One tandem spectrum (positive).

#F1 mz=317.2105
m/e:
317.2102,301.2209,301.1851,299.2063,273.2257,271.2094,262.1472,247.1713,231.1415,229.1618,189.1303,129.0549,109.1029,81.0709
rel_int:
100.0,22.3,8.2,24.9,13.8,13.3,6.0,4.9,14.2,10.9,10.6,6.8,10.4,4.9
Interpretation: Tentative composition C20H29O3+. The call may need more than this one scan. tR 6.5 min.

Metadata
MS platform: Q Exactive
Preparation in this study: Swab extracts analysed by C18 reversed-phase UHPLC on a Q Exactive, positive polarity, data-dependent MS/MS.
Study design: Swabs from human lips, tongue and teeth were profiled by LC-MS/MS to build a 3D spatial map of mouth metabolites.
Method: C18 RP-UHPLC, Q Exactive, positive mode
Run type: standard
Study: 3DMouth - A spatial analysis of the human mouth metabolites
